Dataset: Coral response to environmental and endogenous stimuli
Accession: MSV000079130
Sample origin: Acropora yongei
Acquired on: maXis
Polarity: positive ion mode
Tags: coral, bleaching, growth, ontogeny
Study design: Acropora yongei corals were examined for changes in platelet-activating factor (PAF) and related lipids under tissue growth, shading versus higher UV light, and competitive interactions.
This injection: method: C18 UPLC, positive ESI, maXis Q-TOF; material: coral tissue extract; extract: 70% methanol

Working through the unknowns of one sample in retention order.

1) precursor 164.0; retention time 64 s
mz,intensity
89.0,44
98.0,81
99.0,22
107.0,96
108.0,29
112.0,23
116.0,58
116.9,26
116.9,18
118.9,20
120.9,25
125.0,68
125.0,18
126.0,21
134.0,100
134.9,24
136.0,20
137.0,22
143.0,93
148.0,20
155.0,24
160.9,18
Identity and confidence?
Reads as inorganic or metal-containing ion. This scan alone may not settle the call.

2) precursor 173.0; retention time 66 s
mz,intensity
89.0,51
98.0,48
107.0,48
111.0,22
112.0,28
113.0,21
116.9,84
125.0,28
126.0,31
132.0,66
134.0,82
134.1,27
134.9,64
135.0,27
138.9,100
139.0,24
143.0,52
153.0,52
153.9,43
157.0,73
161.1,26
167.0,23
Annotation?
Reads as inorganic or metal-containing ion. This scan alone may not settle the call.

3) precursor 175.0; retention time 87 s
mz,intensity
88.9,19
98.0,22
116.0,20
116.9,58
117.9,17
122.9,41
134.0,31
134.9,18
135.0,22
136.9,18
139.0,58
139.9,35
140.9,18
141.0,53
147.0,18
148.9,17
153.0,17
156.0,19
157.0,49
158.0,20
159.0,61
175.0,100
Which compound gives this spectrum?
Reads as inorganic or metal-containing ion. This scan alone may not settle the call.

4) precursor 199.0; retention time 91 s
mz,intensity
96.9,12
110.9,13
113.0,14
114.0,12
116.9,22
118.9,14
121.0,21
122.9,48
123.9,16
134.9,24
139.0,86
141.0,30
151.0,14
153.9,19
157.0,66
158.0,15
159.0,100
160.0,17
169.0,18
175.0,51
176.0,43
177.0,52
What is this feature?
Reads as inorganic or metal-containing ion.

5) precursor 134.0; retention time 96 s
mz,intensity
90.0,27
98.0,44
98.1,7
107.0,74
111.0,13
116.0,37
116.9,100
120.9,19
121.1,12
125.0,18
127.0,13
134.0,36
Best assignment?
Reads as inorganic or metal-containing ion.

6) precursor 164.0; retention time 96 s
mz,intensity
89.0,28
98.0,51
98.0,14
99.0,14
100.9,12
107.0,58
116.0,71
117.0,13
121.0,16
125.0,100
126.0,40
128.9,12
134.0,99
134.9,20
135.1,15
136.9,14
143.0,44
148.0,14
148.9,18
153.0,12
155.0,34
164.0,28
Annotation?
Reads as inorganic or metal-containing ion.

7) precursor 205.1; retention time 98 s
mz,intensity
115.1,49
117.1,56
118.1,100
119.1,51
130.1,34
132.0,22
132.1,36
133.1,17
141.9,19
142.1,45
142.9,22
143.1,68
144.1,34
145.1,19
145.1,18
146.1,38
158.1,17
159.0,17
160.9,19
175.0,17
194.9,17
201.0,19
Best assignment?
Tentative composition C11H13N2O2+. This scan alone may not settle the call.

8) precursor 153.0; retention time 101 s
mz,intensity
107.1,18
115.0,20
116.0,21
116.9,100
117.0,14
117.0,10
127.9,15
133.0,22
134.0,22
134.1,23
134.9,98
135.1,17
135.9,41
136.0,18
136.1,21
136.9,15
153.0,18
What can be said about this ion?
Reads as inorganic or metal-containing ion. This scan alone may not settle the call.
